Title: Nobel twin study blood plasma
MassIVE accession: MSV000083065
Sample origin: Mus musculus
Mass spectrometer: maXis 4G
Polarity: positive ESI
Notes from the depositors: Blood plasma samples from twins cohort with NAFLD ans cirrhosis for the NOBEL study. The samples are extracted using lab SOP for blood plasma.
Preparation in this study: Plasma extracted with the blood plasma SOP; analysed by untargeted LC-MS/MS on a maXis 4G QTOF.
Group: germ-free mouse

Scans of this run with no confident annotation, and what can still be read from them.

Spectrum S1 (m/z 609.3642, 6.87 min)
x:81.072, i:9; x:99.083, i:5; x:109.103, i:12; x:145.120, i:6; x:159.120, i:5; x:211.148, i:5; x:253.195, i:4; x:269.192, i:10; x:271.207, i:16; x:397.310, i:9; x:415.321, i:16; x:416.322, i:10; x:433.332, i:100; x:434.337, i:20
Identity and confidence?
Ion formula probably C33H53O10+. A better scan would help confirm this.

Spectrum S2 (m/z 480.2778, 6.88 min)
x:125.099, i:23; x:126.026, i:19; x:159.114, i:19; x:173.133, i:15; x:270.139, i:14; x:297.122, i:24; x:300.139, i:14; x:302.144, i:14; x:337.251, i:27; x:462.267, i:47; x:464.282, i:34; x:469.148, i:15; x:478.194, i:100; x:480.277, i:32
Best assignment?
Ion formula probably C26H42NO5S+. A better scan would help confirm this.

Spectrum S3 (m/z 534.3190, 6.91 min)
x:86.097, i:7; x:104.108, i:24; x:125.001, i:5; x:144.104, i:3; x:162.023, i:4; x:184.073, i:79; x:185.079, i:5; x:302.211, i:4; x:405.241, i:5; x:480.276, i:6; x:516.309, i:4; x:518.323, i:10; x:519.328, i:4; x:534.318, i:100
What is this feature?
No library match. Formula candidates: C28H44N3O7+ (score 0.12, explains 75%). Fragments with one fitting formula: 104.108 C5H14NO+, 86.097 C5H12N+.

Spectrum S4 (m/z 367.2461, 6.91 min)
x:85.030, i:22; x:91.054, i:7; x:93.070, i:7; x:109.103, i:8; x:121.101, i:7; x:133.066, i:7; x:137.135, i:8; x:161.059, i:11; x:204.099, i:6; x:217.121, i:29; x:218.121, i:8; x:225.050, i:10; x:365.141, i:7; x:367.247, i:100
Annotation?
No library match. No confident formula. Fragments with one fitting formula: 93.070 C7H9+, 91.054 C7H7+.

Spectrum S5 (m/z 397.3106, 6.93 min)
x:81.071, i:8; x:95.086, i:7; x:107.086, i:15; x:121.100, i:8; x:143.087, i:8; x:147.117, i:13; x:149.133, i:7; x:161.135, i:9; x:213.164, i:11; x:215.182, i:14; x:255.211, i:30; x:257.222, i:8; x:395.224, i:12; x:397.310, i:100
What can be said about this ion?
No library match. No confident formula. Fragments with one fitting formula: 149.133 C11H17+, 147.117 C11H15+, 143.087 C11H11+, 107.086 C8H11+, 95.086 C7H11+, 81.071 C6H9+.

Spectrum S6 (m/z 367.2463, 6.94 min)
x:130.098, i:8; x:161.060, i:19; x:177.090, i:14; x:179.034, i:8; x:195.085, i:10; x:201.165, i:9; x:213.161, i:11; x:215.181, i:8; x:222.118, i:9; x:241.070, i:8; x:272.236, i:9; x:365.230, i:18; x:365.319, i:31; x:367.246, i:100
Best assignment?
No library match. No confident formula.

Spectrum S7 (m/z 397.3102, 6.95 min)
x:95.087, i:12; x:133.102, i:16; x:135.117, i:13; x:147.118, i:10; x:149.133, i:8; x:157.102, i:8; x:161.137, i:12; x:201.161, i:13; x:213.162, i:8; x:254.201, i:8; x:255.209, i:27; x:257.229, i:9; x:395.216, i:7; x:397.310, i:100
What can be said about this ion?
Ion formula C27H41O2+; adduct and structure open.

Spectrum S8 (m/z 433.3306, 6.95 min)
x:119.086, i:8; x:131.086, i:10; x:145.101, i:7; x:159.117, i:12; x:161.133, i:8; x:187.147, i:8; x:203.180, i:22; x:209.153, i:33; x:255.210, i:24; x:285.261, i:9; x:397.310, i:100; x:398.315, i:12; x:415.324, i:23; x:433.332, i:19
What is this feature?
Ion formula C27H45O4+; adduct and structure open. A better scan would help confirm this.

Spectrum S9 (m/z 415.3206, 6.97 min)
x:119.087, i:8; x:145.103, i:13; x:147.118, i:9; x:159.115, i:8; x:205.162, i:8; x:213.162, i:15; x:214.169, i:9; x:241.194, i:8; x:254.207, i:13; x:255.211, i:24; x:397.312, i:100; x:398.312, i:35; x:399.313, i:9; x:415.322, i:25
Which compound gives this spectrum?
Ion formula C27H43O3+; adduct and structure open. A better scan would help confirm this.
Peak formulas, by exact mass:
- 415.322 precursor
- 397.312 C27H41O2+
- 147.118 C11H15+
- 145.103 C11H13+
- 119.087 C9H11+

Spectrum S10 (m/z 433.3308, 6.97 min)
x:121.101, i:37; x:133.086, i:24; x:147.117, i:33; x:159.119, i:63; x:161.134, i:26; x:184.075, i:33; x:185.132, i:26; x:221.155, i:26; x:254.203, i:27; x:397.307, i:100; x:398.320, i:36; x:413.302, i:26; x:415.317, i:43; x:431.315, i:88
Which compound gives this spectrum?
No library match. No confident formula. Fragments with one fitting formula: 161.134 C12H17+, 121.101 C9H13+.

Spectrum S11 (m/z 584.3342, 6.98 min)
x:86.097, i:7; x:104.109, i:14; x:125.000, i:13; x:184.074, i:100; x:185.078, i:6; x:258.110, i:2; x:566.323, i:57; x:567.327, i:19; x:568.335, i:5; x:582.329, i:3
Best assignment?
Ion formula probably C30H51NO8P+. A better scan would help confirm this.
Peak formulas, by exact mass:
- 184.074 C5H15NO4P+
- 125.000 C2H6O4P+
- 86.097 C5H12N+

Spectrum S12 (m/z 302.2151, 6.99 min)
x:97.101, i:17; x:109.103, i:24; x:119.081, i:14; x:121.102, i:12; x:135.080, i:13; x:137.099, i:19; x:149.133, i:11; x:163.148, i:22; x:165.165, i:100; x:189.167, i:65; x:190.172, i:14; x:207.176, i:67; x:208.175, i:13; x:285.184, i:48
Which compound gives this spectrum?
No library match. No confident formula. Fragments with one fitting formula: 165.165 C12H21+, 97.101 C7H13+.

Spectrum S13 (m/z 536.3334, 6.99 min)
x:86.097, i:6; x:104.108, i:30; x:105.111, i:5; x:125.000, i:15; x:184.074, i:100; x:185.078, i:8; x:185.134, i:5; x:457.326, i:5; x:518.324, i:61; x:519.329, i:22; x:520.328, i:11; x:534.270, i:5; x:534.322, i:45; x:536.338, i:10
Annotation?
Ion formula probably C26H51NO8P+. This ion alone may not settle the call.
Peak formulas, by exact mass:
- 536.338 precursor
- 185.134 C14H17+
- 184.074 C5H15NO4P+
- 125.000 C2H6O4P+
- 104.108 C5H14NO+
- 86.097 C5H12N+

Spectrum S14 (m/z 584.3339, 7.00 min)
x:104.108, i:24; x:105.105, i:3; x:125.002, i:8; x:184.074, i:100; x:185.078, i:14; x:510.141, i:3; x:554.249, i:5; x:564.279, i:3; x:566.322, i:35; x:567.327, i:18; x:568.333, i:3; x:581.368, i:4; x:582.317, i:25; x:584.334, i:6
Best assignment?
Ion formula probably C30H51NO8P+. A better scan would help confirm this.
Peak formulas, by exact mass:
- 584.334 precursor
- 184.074 C5H15NO4P+
- 125.002 C2H6O4P+
- 104.108 C5H14NO+

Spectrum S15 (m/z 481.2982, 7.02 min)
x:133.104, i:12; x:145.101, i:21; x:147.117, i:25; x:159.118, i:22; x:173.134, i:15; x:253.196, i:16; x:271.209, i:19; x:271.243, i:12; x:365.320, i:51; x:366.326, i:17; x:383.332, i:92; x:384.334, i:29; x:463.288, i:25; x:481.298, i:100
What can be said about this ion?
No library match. No confident formula. Fragments with one fitting formula: 173.134 C13H17+, 159.118 C12H15+, 147.117 C11H15+, 145.101 C11H13+.

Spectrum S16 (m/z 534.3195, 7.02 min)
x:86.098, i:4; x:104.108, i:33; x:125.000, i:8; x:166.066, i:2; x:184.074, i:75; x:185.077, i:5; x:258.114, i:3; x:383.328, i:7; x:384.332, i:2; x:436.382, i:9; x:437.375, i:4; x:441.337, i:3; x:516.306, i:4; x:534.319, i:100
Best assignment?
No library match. No confident formula. Fragments with one fitting formula: 104.108 C5H14NO+.

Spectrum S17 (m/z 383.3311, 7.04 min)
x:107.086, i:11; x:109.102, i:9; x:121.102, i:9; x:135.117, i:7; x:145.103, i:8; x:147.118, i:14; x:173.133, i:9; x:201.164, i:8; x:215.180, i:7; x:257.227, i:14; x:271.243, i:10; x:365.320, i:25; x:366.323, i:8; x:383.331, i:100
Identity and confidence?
Ion formula C27H43O+; adduct and structure open. Class: Steroids and steroid derivatives. May be an in-source fragment.
Peak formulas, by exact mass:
- 383.331 precursor
- 271.243 C20H31+
- 257.227 C19H29+
- 215.180 C16H23+
- 201.164 C15H21+
- 173.133 C13H17+
- 147.118 C11H15+
- 145.103 C11H13+
- 121.102 C9H13+
- 109.102 C8H13+
- 107.086 C8H11+

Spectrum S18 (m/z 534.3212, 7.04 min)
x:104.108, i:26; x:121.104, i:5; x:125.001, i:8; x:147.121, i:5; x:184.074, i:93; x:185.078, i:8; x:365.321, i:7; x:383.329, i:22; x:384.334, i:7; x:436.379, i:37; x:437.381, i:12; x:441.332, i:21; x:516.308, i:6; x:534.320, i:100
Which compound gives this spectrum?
C26H49NO8P+; most likely C26H48NO8P as [M+H]+. No structure assigned. A better scan would help confirm this.
Peak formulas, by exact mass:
- 534.320 precursor
- 365.321 C20H46O3P+
- 184.074 C5H15NO4P+
- 125.001 C2H6O4P+
- 104.108 C5H14NO+

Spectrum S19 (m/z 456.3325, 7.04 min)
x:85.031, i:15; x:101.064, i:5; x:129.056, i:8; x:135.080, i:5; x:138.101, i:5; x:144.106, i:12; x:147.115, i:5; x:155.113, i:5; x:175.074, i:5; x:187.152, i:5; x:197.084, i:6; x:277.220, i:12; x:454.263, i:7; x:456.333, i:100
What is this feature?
Ion formula probably C25H46NO6+.

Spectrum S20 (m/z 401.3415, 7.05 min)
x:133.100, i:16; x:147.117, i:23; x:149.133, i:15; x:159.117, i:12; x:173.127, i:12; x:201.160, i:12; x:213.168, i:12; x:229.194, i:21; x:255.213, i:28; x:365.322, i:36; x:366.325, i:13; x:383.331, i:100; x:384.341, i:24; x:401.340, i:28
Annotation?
Ion formula C27H45O2+; adduct and structure open.

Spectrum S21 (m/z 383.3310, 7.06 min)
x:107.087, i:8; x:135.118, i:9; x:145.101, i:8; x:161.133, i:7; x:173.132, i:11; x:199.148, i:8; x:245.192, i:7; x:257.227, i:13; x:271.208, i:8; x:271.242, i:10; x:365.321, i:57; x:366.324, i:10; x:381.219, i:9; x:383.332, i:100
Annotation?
Ion formula C27H43O+; adduct and structure open. A better scan would help confirm this.

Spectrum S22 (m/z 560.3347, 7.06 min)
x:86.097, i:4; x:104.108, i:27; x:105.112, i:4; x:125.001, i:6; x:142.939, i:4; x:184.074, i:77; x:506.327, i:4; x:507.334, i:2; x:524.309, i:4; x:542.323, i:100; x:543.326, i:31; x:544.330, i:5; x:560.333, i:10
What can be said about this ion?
Ion formula C28H51NO8P+; adduct and structure open.

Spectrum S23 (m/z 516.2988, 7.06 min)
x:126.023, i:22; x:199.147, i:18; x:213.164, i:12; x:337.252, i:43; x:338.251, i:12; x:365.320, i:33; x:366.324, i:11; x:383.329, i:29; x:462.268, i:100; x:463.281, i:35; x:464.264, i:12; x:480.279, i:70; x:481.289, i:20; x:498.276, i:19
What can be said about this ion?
C26H46NO7S+; most likely C26H45NO7S as [M+H]+. No structure assigned. Class: Steroids and steroid derivatives.
Peak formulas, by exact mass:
- 481.289 C26H43NO5S+•
- 480.279 C26H42NO5S+
- 464.264 C26H40O5S+•
- 338.251 C23H32NO+
- 126.023 C2H8NO3S+

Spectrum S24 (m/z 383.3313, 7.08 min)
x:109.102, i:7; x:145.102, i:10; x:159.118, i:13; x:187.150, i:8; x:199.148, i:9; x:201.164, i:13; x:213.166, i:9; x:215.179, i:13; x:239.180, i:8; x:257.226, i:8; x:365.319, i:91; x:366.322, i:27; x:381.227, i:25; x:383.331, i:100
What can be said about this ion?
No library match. No confident formula. Fragments with one fitting formula: 159.118 C12H15+, 145.102 C11H13+, 109.102 C8H13+.

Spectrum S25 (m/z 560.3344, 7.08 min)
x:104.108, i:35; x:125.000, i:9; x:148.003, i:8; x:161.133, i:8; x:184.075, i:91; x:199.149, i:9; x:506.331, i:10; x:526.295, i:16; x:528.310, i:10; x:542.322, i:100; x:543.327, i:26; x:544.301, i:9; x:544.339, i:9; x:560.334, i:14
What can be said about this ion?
Ion formula C28H51NO8P+; adduct and structure open. Class: Glycerophospholipids.
Peak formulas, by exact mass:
- 560.334 precursor
- 528.310 C27H47NO7P+
- 526.295 C27H45NO7P+
- 199.149 C15H19+
- 184.075 C5H15NO4P+
- 161.133 C12H17+
- 125.000 C2H6O4P+
- 104.108 C5H14NO+

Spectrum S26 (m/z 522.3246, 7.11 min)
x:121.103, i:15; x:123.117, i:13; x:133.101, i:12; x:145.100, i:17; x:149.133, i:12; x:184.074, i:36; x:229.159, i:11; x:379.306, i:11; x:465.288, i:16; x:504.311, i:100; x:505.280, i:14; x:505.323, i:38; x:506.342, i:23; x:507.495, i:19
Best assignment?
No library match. No confident formula. Fragments with one fitting formula: 149.133 C11H17+, 123.117 C9H15+.

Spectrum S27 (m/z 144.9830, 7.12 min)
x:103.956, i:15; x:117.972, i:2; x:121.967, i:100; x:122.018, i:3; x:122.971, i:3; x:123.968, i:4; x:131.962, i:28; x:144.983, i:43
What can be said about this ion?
Reads as inorganic or metal-containing ion.

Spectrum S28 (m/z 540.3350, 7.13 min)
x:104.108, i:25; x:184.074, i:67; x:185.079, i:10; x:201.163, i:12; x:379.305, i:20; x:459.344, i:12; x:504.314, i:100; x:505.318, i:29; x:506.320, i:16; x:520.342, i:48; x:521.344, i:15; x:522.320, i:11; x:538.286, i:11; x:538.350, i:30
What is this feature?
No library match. No confident formula. Fragments with one fitting formula: 104.108 C5H14NO+.

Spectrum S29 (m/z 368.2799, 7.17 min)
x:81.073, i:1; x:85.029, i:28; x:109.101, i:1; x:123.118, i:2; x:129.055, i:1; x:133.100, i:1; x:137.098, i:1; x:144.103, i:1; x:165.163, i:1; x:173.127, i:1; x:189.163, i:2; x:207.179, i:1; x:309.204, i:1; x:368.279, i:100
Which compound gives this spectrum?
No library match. Formula candidates: C21H38NO4+ (score 0.77, explains 50%). If C21H38NO4+: assigned ions: 123.118 C9H15+, 109.101 C8H13+, 85.029 C4H5O2+.
